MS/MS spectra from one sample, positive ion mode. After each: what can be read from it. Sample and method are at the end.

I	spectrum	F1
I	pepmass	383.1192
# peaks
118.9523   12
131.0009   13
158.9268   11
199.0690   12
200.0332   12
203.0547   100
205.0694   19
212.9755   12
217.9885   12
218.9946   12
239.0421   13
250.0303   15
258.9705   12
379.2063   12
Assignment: Tentative composition C12H24NaO12+. A better scan would help confirm this. (p = 0.78). Eluted at 0.3 min.
Annotated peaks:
  203.0547: C8H11O6+

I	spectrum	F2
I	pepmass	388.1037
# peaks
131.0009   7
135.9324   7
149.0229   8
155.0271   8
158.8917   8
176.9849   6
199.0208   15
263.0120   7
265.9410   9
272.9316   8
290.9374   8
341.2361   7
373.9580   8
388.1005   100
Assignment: Tentative composition C17H19NNaO8+. This ion alone may not settle the call. Eluted at 2.6 min.

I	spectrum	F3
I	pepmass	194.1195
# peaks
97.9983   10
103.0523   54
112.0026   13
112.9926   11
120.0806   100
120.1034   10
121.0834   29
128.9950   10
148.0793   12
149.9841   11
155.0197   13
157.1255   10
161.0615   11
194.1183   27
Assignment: Likely formula C11H15NO2 ([M+H]+, ion C11H16NO2+). A better scan would help confirm this. (p = 0.73). Eluted at 3.1 min.
Annotated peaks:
  194.1183: C11H16NO2+ precursor
  120.0806: C8H10N+
  103.0523: C8H7+
Chance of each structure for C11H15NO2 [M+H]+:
  Ethyl L-phenylalanate, CCOC(=O)C(N)Cc1ccccc1 (0.12)
  other (0.88)

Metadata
Species: Streptococcus mutans
MS platform: maXis
Material: biofilm extract
Study: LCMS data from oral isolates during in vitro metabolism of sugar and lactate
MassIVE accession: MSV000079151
